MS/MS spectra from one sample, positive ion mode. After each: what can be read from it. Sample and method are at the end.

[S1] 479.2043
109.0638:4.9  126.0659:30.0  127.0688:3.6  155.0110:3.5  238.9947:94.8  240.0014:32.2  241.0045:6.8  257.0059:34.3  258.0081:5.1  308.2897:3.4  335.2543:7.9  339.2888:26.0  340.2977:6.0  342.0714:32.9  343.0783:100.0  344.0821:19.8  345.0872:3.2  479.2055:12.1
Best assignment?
Tentative composition C26H32NaO7+. Retention 431 s.
Annotated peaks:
- m/z 257.0059 C11H6NaO6+
- m/z 342.0714 C16H15NaO7+•
- m/z 343.0783 C16H16NaO7+ (C10H16 lost)
- m/z 479.2055 C26H32NaO7+ precursor

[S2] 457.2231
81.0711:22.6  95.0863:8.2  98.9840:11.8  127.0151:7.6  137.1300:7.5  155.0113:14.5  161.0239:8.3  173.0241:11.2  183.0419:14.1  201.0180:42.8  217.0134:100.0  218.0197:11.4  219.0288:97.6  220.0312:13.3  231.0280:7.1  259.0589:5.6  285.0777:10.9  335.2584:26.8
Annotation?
Tentative composition C26H33O7+. Retention 432 s.
Annotated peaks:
- m/z 95.0863 C7H11+
- m/z 161.0239 C9H5O3+
- m/z 219.0288 C11H7O5+

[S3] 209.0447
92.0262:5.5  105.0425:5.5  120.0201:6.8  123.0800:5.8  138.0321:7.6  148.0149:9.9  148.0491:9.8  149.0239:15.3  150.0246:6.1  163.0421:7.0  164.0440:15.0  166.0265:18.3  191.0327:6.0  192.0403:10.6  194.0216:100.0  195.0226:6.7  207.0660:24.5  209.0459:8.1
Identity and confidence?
Ion C10H9O5+, likely [M+H]+ of C10H8O5; structure open. Retention 438 s.
Annotated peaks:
- m/z 149.0239 C8H5O3+ (C2H4O2 lost)
- m/z 166.0265 C8H6O4+•
- m/z 194.0216 C9H6O5+•
- m/z 209.0459 C10H9O5+ precursor
Structure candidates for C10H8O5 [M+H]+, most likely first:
- 5,6-dimethoxy-1-benzofuran-4,7-dione, COC1=C(OC)C(=O)c2occc2C1=O 6%
- Pisonin C, COc1c(O)cc2occc(=O)c2c1O 5%
- not listed 89%

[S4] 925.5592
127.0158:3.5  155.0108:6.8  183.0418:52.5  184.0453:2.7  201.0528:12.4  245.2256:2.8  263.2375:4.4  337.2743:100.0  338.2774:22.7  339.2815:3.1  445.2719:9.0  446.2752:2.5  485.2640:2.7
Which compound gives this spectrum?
Tentative composition C46H87O14P2+. Another ion of the same compound would help confirm this. Retention 453 s.
Annotated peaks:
- m/z 155.0108 C3H8O5P+
- m/z 183.0418 C5H12O5P+
- m/z 201.0528 C5H14O6P+
- m/z 263.2375 C18H31O+
- m/z 337.2743 C21H37O3+
- m/z 445.2719 C23H42O6P+

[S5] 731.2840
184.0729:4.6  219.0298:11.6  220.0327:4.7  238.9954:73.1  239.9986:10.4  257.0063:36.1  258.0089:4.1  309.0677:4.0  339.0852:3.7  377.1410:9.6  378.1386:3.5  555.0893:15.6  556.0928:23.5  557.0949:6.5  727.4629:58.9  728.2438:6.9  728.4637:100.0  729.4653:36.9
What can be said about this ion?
The ion is C42H44NaO10+. A better scan would help confirm this. Some main peaks are unassigned, so the spectrum may be mixed. Retention 456 s.

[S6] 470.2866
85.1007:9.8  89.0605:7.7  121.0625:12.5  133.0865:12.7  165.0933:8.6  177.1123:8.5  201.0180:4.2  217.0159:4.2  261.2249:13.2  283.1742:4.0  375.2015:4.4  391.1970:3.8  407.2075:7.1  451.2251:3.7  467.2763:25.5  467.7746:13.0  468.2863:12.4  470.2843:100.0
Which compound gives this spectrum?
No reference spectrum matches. Formula: undetermined. By mass alone: 133.0865 C6H13O3+, 85.1007 C6H13+. Often a marker: 133.0865 (polyethylene glycol unit); isomers are possible. Retention 473 s.

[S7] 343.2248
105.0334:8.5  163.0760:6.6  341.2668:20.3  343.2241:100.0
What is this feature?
The ion is C20H32NaO3+. Another ion of the same compound would help confirm this. Retention 477 s.

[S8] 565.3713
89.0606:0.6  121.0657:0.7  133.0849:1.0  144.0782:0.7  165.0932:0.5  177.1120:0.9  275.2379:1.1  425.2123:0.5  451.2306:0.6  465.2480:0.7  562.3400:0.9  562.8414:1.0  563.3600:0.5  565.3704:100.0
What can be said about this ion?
Tentative composition C30H54NaO8+. A better scan would help confirm this. Retention 480 s.
Annotated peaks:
- m/z 121.0657 C8H9O+
- m/z 275.2379 C19H31O+
- m/z 451.2306 C22H36NaO8+ (C8H18 lost)
- m/z 465.2480 C23H38NaO8+ (C7H16 lost)
- m/z 565.3704 C30H54NaO8+ precursor

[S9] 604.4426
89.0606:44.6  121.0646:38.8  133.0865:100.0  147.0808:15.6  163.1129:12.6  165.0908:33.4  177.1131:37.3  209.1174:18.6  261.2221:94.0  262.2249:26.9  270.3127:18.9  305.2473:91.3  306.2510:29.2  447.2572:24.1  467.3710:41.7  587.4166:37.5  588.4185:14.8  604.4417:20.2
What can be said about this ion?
Ion C32H62NO9+, likely [M+NH4]+ of C32H58O9; structure open. Retention 481 s.
Annotated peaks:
- m/z 121.0646 C8H9O+
- m/z 147.0808 C10H11O+
- m/z 165.0908 C10H13O2+
- m/z 209.1174 C12H17O3+
- m/z 261.2221 C18H29O+
- m/z 305.2473 C20H33O2+
- m/z 587.4166 C32H59O9+ (NH3 lost)
- m/z 604.4417 C32H62NO9+ precursor
Structure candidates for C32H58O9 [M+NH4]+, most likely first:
- CCCCCCCCCCc1ccc(OCCOCCOCCOCCOCCOCCOCCOCCO)cc1 (in silico) 10%
- not listed 90%

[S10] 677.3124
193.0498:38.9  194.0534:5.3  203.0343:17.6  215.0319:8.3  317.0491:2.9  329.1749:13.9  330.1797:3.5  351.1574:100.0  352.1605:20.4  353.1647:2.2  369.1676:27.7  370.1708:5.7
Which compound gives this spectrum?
Tentative composition C42H45O8+. Another ion of the same compound would help confirm this. Retention 484 s.

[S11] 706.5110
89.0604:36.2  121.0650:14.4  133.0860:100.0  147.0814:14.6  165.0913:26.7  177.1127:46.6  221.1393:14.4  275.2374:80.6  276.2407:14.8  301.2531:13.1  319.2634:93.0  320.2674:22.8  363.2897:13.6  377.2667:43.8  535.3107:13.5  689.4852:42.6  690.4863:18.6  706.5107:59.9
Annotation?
Ion C37H72NO11+, likely [M+NH4]+ of C37H68O11; structure open. Retention 490 s.
Annotated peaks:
- m/z 121.0650 C8H9O+
- m/z 147.0814 C10H11O+
- m/z 165.0913 C10H13O2+
- m/z 275.2374 C19H31O+
- m/z 301.2531 C21H33O+
- m/z 319.2634 C21H35O2+
- m/z 363.2897 C23H39O3+
- m/z 535.3107 C26H47O11+ (C11H25N lost)
- m/z 689.4852 C37H69O11+ (NH3 lost)
- m/z 706.5107 C37H72NO11+ precursor
Structure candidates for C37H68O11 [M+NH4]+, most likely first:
- CCCCCCCCCCCc1ccc(OCCOCCOCCOCCOCCOCCOCCOCCOCCOCCO)cc1 (in silico) 15%
- not listed 85%

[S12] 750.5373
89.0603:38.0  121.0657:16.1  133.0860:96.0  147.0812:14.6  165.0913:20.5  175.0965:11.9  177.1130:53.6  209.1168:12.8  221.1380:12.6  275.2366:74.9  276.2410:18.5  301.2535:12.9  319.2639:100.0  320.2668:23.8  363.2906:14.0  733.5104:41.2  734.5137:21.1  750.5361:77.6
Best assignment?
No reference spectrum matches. Formula: undetermined. Losses from the precursor: NH3 to 733.5104. By mass alone: 133.0860 C6H13O3+, 89.0603 C4H9O2+. Often a marker: 133.0860 (polyethylene glycol unit), 89.0603 (polyethylene glycol unit); isomers are possible. Retention 490 s.

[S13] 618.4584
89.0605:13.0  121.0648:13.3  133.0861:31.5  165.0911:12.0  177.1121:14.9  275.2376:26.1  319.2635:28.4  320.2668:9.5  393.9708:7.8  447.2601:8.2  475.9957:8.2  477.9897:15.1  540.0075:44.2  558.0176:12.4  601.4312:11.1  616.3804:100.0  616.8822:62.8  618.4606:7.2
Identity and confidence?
Ion C33H64NO9+, likely [M+NH4]+ of C33H60O9; structure open. Some main peaks are unassigned, so the spectrum may be mixed. Retention 495 s.

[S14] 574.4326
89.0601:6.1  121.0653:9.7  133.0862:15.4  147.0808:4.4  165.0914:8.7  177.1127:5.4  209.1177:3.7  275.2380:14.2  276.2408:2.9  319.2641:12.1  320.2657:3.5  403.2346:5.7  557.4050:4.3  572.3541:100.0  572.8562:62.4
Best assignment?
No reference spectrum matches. Formula: undetermined. By mass alone: 165.0914 C10H13O2+, 133.0862 C6H13O3+, 121.0653 C8H9O+, 89.0601 C4H9O2+. Often a marker: 133.0862 (polyethylene glycol unit); isomers are possible. Retention 495 s.

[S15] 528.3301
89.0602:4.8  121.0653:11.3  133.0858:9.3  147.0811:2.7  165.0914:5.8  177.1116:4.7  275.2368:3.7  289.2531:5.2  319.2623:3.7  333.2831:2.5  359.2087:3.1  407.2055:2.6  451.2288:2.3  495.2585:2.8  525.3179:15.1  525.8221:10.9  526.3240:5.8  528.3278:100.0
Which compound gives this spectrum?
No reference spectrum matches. Formula: undetermined. By mass alone: 165.0914 C10H13O2+, 133.0858 C6H13O3+, 121.0653 C8H9O+, 89.0602 C4H9O2+. Often a marker: 133.0858 (polyethylene glycol unit), 89.0602 (polyethylene glycol unit); isomers are possible. Retention 496 s.

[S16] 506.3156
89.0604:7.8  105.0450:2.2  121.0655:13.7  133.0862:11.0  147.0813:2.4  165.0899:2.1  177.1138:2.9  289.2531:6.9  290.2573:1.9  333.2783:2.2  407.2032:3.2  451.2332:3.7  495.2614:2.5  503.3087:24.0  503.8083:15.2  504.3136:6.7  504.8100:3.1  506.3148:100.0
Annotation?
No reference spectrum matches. Formula: undetermined. By mass alone: 133.0862 C6H13O3+, 121.0655 C8H9O+, 105.0450 C6H5N2+, 89.0604 C4H9O2+. Often a marker: 133.0862 (polyethylene glycol unit), 89.0604 (polyethylene glycol unit); isomers are possible. Retention 498 s.

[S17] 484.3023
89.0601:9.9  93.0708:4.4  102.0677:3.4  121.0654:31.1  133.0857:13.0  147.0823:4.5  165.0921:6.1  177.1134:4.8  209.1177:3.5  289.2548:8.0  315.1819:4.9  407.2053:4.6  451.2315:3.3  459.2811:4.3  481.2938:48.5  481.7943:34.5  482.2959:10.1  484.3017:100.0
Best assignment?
Tentative composition C24H42N3O7+. This spectrum alone may not be enough to confirm it. Retention 498 s.

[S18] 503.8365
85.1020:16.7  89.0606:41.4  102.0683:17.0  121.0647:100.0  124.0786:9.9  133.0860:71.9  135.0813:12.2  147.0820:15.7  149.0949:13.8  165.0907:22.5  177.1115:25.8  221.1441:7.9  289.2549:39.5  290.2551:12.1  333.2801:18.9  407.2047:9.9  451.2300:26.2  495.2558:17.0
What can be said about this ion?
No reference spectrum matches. Formula: undetermined. By mass alone: 133.0860 C6H13O3+, 121.0647 C8H9O+. Often a marker: 133.0860 (polyethylene glycol unit); isomers are possible. Retention 498 s.

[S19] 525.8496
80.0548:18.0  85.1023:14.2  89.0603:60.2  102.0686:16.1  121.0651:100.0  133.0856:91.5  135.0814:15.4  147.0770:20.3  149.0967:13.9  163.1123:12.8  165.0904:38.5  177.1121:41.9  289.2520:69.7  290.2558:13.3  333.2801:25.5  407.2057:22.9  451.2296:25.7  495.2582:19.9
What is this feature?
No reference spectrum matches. Formula: undetermined. By mass alone: 163.1123 C11H15O+, 149.0967 C10H13O+, 147.0770 C5H11N2O3+, 121.0651 C8H9O+, 89.0603 C4H9O2+. Often a marker: 89.0603 (polyethylene glycol unit); isomers are possible. Retention 499 s.

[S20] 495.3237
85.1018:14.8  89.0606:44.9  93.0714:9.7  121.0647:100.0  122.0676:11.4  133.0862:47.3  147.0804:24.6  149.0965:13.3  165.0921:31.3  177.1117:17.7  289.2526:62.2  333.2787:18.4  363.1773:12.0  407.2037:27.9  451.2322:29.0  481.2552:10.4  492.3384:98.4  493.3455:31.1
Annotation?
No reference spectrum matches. Formula: undetermined. By mass alone: 149.0965 C10H13O+, 133.0862 C6H13O3+, 121.0647 C8H9O+, 85.1018 C6H13+. Often a marker: 133.0862 (polyethylene glycol unit); isomers are possible. Retention 499 s.

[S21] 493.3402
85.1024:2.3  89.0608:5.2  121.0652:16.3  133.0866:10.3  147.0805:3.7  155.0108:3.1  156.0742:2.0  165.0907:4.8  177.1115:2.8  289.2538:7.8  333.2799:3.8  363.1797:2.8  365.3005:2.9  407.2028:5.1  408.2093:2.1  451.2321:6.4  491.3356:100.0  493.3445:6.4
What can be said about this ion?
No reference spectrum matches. Formula: undetermined. By mass alone: 133.0866 C6H13O3+, 121.0652 C8H9O+. Retention 500 s.

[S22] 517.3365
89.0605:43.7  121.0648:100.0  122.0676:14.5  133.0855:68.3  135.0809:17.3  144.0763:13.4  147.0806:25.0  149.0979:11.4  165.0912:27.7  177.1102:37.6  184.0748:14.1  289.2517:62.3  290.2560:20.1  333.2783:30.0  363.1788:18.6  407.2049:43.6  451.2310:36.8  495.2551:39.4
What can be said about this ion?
Tentative composition C27H49O9+. Retention 500 s.
Annotated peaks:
- m/z 89.0605 C4H9O2+
- m/z 121.0648 C8H9O+
- m/z 133.0855 C6H13O3+
- m/z 135.0809 C9H11O+
- m/z 147.0806 C10H11O+
- m/z 165.0912 C10H13O2+
- m/z 289.2517 C20H33O+
- m/z 333.2783 C22H37O2+ (C5H12O7 lost)

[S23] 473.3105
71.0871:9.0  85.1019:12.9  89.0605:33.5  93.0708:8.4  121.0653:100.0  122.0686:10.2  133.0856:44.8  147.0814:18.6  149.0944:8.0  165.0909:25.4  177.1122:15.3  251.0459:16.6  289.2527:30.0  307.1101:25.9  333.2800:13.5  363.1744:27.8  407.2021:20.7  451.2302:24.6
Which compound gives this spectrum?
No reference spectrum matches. Formula: undetermined. By mass alone: 121.0653 C8H9O+. Retention 501 s.

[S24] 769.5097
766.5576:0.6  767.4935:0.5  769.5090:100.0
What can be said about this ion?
Tentative composition C40H74NaO12+. Another ion of the same compound would help confirm this. Retention 502 s.

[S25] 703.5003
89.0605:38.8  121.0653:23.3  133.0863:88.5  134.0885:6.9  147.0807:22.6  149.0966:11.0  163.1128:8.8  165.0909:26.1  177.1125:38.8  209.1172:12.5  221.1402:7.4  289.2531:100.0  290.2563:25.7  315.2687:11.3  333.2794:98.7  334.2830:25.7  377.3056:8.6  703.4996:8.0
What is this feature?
Ion C38H71O11+, likely [M+H]+ of C38H70O11; structure open. Retention 505 s.
Annotated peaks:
- m/z 121.0653 C8H9O+
- m/z 147.0807 C10H11O+
- m/z 149.0966 C10H13O+
- m/z 163.1128 C11H15O+
- m/z 165.0909 C10H13O2+
- m/z 209.1172 C12H17O3+
- m/z 289.2531 C20H33O+
- m/z 315.2687 C22H35O+
- m/z 333.2794 C22H37O2+
- m/z 377.3056 C24H41O3+
- m/z 703.4996 C38H71O11+ precursor
Structure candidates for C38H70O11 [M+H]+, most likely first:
- CCCCCCCCCCCCc1ccc(OCCOCCOCCOCCOCCOCCOCCOCCOCCOCCO)cc1 (in silico) 15%
- not listed 85%

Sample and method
Source given for the study: food metagenome
Instrument: maXis
Run details: food category: food_source_plant; extract: ethanol-water (19:1); setting: solid material, frozen; material: Lemon_peel; method: C18 reverse phase UHPLC, ESI positive, Bruker maXis impact HD
Dataset: GFOP - Food - Beverage - Data set 1
MassIVE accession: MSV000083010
